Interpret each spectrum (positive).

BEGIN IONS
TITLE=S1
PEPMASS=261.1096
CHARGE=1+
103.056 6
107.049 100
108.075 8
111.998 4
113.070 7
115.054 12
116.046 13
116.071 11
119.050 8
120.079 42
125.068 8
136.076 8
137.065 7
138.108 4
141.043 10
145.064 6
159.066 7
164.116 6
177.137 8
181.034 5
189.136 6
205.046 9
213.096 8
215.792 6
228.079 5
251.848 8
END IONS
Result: Small ions: 116.071 C5H10NO2+. Observed at 697 s.

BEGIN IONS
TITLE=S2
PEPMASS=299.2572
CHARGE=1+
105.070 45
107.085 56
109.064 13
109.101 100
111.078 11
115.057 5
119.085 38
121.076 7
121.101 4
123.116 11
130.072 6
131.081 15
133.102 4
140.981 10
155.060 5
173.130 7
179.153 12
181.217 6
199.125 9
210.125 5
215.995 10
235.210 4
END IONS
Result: C18H35O3+; most likely C18H34O3 as [M+H]+. No structure assigned. Observed at 927 s.
Peak assignments: 123.116 = C9H15+ loss of C9H20O3; 121.101 = C9H13+ loss of C9H22O3; 119.085 = C9H11+ loss of C9H24O3; 109.101 = C8H13+ loss of C10H22O3; 109.064 = C7H9O+ loss of C11H26O2; 107.085 = C8H11+ loss of C10H24O3; 105.070 = C8H9+ loss of C10H26O3

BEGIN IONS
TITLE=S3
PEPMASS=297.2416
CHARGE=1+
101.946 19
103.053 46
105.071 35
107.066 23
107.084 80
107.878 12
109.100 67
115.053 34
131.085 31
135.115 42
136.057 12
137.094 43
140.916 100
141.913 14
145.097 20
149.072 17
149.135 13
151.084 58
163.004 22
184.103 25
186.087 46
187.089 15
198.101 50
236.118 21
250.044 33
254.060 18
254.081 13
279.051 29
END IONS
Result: Tentative composition C18H33O3+. Much of the strong signal is not assigned to this ion. Observed at 807 s.

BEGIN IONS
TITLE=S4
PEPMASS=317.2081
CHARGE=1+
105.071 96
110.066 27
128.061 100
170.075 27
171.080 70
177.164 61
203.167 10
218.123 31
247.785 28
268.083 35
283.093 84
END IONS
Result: Composition C18H30NaO3+; not identified further. This ion alone may not settle the call. Observed at 1050 s.

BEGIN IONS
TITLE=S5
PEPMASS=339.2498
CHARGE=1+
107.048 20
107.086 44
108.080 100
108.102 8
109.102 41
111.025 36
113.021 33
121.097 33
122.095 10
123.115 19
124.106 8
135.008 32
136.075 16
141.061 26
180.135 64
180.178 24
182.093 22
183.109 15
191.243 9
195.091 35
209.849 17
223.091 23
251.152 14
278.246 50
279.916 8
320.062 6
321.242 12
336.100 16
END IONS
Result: Small ions: 109.102 C8H13+, 107.086 C8H11+. Observed at 908 s.

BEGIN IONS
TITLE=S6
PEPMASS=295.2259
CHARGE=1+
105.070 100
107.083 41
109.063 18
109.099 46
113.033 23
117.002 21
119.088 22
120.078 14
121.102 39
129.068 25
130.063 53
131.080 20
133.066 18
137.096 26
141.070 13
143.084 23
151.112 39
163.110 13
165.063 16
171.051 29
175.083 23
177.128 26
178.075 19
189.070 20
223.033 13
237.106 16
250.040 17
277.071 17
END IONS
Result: Tentative composition C18H31O3+. Observed at 817 s.

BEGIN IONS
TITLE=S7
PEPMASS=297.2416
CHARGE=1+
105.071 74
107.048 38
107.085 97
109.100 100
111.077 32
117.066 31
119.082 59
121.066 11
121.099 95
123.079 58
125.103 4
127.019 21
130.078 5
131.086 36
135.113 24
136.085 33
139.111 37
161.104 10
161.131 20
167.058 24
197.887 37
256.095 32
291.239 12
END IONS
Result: Tentative composition C18H33O3+. This scan alone may not settle the call. Observed at 955 s.

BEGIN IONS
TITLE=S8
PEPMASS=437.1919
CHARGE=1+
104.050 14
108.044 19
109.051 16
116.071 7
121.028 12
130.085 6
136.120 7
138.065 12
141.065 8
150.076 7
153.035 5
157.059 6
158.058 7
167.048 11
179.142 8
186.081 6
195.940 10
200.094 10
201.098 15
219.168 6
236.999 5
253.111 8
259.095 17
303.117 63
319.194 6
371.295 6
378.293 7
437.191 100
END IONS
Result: Tentative composition C24H30NaO6+. This scan alone may not settle the call. Observed at 901 s.

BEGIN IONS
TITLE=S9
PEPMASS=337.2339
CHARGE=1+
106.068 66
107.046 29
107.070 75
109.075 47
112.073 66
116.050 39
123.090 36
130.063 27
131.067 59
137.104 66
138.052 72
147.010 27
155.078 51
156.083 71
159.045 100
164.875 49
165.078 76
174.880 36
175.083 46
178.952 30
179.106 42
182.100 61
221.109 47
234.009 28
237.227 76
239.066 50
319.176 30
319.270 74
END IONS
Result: Small ions: 116.050 C8H6N+, 107.070 C4H11O3+. Observed at 789 s.

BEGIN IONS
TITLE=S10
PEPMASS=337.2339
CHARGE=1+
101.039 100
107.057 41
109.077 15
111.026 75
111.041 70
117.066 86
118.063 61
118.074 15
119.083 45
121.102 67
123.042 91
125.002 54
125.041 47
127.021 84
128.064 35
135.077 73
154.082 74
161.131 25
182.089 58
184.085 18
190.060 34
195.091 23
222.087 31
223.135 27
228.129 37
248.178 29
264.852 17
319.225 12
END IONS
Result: Tentative composition C18H34NaO4+. This ion alone may not settle the call. Observed at 957 s.

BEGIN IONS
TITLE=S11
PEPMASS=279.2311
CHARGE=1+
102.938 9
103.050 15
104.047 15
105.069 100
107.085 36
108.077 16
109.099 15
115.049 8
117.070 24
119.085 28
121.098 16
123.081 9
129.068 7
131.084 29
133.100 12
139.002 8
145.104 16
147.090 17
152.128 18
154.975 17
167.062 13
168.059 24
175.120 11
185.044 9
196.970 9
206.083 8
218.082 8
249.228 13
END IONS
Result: Tentative composition C18H31O2+. Observed at 838 s.
Peak assignments: 133.100 = C10H13+ loss of C8H18O2; 131.084 = C10H11+ loss of C8H20O2; 129.068 = C10H9+ loss of C8H22O2; 123.081 = C8H11O+ loss of C10H20O; 119.085 = C9H11+ loss of C9H20O2; 117.070 = C9H9+ loss of C9H22O2; 107.085 = C8H11+ loss of C10H20O2; 105.069 = C8H9+ loss of C10H22O2

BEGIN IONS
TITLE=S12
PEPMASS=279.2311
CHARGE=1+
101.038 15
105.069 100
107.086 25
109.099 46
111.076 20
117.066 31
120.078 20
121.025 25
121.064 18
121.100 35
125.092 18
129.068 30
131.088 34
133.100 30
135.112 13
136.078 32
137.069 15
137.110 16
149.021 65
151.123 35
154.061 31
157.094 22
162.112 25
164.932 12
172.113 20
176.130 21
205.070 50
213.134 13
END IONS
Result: Tentative composition C18H31O2+. Much of the strong signal is not assigned to this ion. Observed at 958 s.

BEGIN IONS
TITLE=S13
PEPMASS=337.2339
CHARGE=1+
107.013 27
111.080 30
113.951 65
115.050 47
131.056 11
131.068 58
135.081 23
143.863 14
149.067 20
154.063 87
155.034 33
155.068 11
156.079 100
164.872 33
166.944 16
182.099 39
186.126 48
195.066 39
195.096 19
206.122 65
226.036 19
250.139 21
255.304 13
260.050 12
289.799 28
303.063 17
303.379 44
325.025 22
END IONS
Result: Tentative composition C18H34NaO4+. This ion alone may not settle the call. Much of the strong signal is not assigned to this ion. Observed at 929 s.

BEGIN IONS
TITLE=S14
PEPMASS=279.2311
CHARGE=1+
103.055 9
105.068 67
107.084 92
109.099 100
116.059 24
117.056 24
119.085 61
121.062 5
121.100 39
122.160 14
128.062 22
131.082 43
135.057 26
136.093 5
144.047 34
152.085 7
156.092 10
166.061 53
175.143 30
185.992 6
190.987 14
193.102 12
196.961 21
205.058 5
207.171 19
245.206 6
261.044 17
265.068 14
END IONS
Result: C18H31O2+; most likely C18H30O2 as [M+H]+. No structure assigned. Much of the strong signal is not assigned to this ion. Observed at 927 s.

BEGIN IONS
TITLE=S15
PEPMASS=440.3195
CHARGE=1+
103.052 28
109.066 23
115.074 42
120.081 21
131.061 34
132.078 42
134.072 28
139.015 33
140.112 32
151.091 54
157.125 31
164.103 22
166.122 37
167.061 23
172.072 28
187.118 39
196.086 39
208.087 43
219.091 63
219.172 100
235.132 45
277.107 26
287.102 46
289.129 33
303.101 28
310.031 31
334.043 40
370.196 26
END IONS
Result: Small ions: 120.081 C8H10N+. Possible markers: 120.081 (phenylalanine immonium). Observed at 685 s.

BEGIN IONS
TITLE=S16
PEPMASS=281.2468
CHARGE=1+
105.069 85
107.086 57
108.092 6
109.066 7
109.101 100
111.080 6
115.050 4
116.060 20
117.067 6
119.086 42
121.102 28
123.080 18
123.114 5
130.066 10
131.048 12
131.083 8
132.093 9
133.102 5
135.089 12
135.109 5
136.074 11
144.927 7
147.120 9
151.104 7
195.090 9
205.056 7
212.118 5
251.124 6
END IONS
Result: C18H33O2+; most likely C18H32O2 as [M+H]+. No structure assigned. Observed at 902 s.
Peak assignments: 123.080 = C8H11O+ loss of C10H22O; 121.102 = C9H13+ loss of C9H20O2; 119.086 = C9H11+ loss of C9H22O2; 111.080 = C7H11O+ loss of C11H22O; 109.101 = C8H13+ loss of C10H20O2; 109.066 = C7H9O+ loss of C11H24O; 107.086 = C8H11+ loss of C10H22O2; 105.069 = C8H9+ loss of C10H24O2

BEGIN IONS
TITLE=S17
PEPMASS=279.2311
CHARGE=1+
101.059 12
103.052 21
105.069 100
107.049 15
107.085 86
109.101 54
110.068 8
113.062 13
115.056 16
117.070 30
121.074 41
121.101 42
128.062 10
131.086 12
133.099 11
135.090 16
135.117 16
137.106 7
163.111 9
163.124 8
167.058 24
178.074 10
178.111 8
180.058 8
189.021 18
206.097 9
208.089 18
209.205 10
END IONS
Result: Tentative composition C18H31O2+. Observed at 781 s.
Peak assignments: 163.111 = C11H15O+ loss of C7H16O; 135.117 = C10H15+ loss of C8H16O2; 131.086 = C10H11+ loss of C8H20O2; 121.101 = C9H13+ loss of C9H18O2; 117.070 = C9H9+ loss of C9H22O2; 109.101 = C8H13+ loss of C10H18O2; 107.085 = C8H11+ loss of C10H20O2; 107.049 = C7H7O+ loss of C11H24O; 105.069 = C8H9+ loss of C10H22O2; 101.059 = C5H9O2+ loss of C13H22

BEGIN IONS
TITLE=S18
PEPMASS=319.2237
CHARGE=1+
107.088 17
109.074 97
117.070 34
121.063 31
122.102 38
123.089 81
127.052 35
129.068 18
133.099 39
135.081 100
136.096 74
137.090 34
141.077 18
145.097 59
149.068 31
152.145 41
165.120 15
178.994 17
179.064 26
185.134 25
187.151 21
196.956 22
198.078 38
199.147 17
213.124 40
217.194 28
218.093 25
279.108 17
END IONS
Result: Tentative composition C18H32NaO3+. This ion alone may not settle the call. Much of the strong signal is not assigned to this ion. Observed at 990 s.

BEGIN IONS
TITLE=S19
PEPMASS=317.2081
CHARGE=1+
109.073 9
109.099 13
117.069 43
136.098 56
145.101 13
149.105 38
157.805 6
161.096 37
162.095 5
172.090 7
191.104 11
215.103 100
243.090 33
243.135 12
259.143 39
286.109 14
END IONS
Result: Tentative composition C18H30NaO3+. This ion alone may not settle the call. Observed at 1018 s.
Peak assignments: 243.135 = C14H20NaO2+ loss of C4H10O; 215.103 = C12H16NaO2+ loss of C6H14O; 191.104 = C10H16NaO2+ loss of C8H14O; 161.096 = C11H13O+ loss of C7H17NaO2; 145.101 = C11H13+ loss of C7H17NaO3; 117.069 = C9H9+

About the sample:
Source given for the study: Environmental
Mass spectrometer: Agilent 6545 LC/Q-TOF
Run details: treatment: Nabumetone; medium: GAM medium
Data set: Drug metabolism by the human gut microbiome
Keywords: Human microbiome, drug metabolism
